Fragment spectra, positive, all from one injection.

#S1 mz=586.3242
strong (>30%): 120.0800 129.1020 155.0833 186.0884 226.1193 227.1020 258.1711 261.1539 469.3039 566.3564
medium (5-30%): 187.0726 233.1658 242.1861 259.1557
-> Unassigned. RT = 4.5 min

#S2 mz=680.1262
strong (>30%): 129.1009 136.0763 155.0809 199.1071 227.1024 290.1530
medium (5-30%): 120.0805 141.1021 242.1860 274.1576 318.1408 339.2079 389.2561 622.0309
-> Low-mass fragments fit 136.0763 C8H10NO+, 120.0805 C8H10N+. Possible markers: 136.0763 (tyrosine immonium), 120.0805 (phenylalanine immonium). RT = 4.6 min

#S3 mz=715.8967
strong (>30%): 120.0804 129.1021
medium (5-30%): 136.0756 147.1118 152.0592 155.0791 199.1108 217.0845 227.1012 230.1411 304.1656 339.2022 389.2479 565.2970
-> Low-mass fragments fit 147.1118 C6H15N2O2+, 120.0804 C8H10N+. Possible markers: 120.0804 (phenylalanine immonium). RT = 4.6 min

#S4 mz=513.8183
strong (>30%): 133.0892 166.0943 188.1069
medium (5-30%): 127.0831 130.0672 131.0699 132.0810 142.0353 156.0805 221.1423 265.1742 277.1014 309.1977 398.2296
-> Low-mass fragments fit 156.0805 C11H10N+, 132.0810 C9H10N+. RT = 4.7 min

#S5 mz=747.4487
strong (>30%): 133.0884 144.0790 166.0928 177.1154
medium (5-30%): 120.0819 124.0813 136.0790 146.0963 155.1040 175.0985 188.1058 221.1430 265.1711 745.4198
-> Low-mass fragments fit 146.0963 C10H12N+. RT = 5.3 min

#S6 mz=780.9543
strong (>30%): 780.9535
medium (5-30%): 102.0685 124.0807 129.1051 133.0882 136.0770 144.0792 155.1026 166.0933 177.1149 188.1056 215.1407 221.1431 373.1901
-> Not annotated. RT = 5.4 min

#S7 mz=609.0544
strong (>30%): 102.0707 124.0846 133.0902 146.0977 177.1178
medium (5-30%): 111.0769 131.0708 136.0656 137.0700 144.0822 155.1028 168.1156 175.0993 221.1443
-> Unknown. RT = 5.6 min

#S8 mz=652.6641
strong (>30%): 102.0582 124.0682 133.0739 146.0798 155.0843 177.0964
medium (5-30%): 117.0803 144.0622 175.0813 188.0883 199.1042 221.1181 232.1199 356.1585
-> Low-mass fragments fit 146.0798 C6H12NO3+. RT = 5.7 min

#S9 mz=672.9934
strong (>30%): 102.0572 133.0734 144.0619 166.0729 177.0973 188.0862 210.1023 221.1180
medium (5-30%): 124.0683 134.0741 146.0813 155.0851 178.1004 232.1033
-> Low-mass fragments fit 155.0851 C12H11+, 146.0813 C6H12NO3+. RT = 5.7 min

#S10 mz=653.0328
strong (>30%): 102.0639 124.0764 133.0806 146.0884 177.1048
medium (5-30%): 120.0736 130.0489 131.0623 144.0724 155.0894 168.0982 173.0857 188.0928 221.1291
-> Low-mass fragments fit 124.0764 C7H10NO+. RT = 5.7 min

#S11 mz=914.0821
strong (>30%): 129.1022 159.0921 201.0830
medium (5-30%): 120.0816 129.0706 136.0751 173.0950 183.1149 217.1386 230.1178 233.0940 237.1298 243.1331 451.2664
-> Low-mass fragments fit 129.0706 C10H9+, 120.0816 C8H10N+. Possible markers: 120.0816 (phenylalanine immonium). RT = 6.0 min

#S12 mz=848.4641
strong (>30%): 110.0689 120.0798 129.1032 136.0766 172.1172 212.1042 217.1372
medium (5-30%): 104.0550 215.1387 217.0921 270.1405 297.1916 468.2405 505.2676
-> Low-mass fragments fit 129.1032 C6H13N2O+. RT = 6.1 min

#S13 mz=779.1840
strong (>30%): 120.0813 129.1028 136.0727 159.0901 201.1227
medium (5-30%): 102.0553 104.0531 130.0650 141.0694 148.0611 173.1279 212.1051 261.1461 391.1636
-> Low-mass fragments fit 141.0694 C11H9+, 130.0650 C9H8N+, 129.1028 C6H13N2O+, 120.0813 C8H10N+, 102.0553 C4H8NO2+. Possible markers: 130.0650 (indole methylene), 120.0813 (phenylalanine immonium). RT = 6.1 min

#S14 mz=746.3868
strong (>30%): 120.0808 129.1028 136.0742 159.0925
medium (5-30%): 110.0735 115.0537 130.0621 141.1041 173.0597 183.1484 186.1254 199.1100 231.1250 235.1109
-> Low-mass fragments fit 129.1028 C6H13N2O+, 120.0808 C8H10N+, 115.0537 C9H7+. Possible markers: 120.0808 (phenylalanine immonium). RT = 6.1 min

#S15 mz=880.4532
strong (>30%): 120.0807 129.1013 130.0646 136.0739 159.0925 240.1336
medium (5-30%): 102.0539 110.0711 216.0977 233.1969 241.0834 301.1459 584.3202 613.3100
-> Low-mass fragments fit 130.0646 C9H8N+, 120.0807 C8H10N+, 102.0539 C4H8NO2+. Possible markers: 130.0646 (indole methylene), 120.0807 (phenylalanine immonium). RT = 6.1 min

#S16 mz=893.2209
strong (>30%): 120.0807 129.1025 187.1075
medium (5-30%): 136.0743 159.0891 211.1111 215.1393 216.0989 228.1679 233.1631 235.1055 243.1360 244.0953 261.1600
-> Low-mass fragments fit 120.0807 C8H10N+. Possible markers: 120.0807 (phenylalanine immonium). RT = 6.4 min

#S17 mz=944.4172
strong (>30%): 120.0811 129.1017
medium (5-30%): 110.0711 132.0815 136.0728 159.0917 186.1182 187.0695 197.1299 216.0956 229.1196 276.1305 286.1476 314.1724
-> Low-mass fragments fit 132.0815 C9H10N+, 120.0811 C8H10N+. Possible markers: 120.0811 (phenylalanine immonium). RT = 6.5 min

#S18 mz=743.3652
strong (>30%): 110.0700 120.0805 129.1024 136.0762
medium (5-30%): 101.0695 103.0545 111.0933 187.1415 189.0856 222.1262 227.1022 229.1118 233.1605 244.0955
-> Low-mass fragments fit 136.0762 C8H10NO+, 120.0805 C8H10N+, 103.0545 C8H7+, 101.0695 C4H9N2O+. Possible markers: 136.0762 (tyrosine immonium), 120.0805 (phenylalanine immonium). RT = 6.5 min

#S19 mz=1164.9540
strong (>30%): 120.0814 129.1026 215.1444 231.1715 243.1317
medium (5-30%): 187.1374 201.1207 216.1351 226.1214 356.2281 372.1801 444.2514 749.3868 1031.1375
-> Low-mass fragments fit 120.0814 C8H10N+. Possible markers: 120.0814 (phenylalanine immonium). RT = 6.5 min

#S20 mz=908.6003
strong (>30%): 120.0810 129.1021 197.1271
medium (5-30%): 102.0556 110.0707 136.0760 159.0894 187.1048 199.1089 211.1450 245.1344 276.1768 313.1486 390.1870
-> Low-mass fragments fit 120.0810 C8H10N+, 102.0556 C4H8NO2+. Possible markers: 120.0810 (phenylalanine immonium). RT = 6.5 min

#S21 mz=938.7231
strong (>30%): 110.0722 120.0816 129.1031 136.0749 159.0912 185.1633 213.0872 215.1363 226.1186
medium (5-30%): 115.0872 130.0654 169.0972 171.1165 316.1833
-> Low-mass fragments fit 171.1165 C13H15+, 130.0654 C9H8N+, 129.1031 C6H13N2O+, 120.0816 C8H10N+, 115.0872 C5H11N2O+. Possible markers: 130.0654 (indole methylene), 120.0816 (phenylalanine immonium). RT = 6.5 min

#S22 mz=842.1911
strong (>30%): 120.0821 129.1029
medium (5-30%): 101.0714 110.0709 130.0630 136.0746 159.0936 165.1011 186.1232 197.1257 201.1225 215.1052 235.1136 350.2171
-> Low-mass fragments fit 129.1029 C6H13N2O+, 101.0714 C4H9N2O+. RT = 6.5 min

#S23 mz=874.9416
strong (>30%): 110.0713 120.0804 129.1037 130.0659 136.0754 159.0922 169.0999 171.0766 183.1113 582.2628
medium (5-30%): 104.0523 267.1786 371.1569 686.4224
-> Low-mass fragments fit 130.0659 C9H8N+, 120.0804 C8H10N+. Possible markers: 130.0659 (indole methylene), 120.0804 (phenylalanine immonium). RT = 6.6 min

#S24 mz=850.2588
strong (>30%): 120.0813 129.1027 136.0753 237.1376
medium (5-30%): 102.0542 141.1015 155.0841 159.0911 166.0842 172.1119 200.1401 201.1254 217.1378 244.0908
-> Low-mass fragments fit 172.1119 C12H14N+, 129.1027 C6H13N2O+, 120.0813 C8H10N+, 102.0542 C4H8NO2+. Possible markers: 120.0813 (phenylalanine immonium). RT = 6.6 min

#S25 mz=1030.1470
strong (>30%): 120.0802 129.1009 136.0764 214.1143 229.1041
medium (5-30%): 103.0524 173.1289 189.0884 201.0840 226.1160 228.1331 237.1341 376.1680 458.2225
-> Low-mass fragments fit 136.0764 C8H10NO+, 120.0802 C8H10N+. Possible markers: 136.0764 (tyrosine immonium), 120.0802 (phenylalanine immonium). RT = 6.6 min

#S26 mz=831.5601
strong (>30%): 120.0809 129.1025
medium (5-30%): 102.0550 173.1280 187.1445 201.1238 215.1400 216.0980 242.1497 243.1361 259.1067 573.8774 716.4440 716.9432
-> Low-mass fragments fit 120.0809 C8H10N+, 102.0550 C4H8NO2+. Possible markers: 120.0809 (phenylalanine immonium). RT = 6.6 min

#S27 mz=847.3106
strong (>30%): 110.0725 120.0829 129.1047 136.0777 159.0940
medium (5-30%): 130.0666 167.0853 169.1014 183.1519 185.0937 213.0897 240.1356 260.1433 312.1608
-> Low-mass fragments fit 169.1014 C13H13+. RT = 6.7 min

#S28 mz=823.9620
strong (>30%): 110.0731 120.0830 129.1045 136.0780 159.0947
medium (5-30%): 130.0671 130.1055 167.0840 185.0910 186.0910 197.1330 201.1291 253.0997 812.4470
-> No confident match or formula. RT = 6.7 min

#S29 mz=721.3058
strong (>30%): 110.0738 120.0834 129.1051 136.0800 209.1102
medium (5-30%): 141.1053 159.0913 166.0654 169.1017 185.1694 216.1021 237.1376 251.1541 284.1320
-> Low-mass fragments fit 169.1017 C13H13+. RT = 6.8 min

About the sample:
Source: Homo sapiens
Acquired on: maXis
Preparation in this study: 2013 protocol into aqueous and organic fractions; UPLC-QTOF MS on a maXis instrument.
Study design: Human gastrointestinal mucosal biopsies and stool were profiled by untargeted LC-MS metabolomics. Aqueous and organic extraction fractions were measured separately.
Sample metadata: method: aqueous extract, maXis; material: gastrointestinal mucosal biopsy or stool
Data set: Human dataset
Accession: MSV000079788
